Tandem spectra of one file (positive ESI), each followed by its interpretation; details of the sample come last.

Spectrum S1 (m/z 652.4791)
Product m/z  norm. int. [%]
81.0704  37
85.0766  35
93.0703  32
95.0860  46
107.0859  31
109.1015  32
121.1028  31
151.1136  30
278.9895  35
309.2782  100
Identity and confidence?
Small ions: 109.1015 C8H13+, 107.0859 C8H11+, 95.0860 C7H11+, 93.0703 C7H9+, 85.0766 C4H9N2+, 81.0704 C6H9+. Retention time: 5.8 min.

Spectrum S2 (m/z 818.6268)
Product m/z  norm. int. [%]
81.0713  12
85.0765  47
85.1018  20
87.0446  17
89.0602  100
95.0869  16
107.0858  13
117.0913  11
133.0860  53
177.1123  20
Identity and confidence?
Small ions: 117.0913 C6H13O2+, 107.0858 C8H11+, 89.0602 C4H9O2+, 87.0446 C4H7O2+, 85.1018 C6H13+, 85.0765 C4H9N2+. Retention time: 5.8 min.

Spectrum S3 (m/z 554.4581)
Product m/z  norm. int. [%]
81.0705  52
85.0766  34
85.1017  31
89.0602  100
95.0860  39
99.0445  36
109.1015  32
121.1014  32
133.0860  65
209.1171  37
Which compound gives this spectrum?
Small ions: 109.1015 C8H13+, 99.0445 C5H7O2+, 95.0860 C7H11+, 89.0602 C4H9O2+, 85.1017 C6H13+, 85.0766 C4H9N2+, 81.0705 C6H9+. Retention time: 5.8 min.

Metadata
Source given for the study: drinking fountain
Mass spectrometer: Q Exactive
Preparation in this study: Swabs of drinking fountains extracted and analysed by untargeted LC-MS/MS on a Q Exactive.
Material: drinking fountain swab
Setting: public drinking fountain
Data set: Wide MS Course Human Habitat Group 5
Keywords: Metabolomics, Meta-metabolimcs
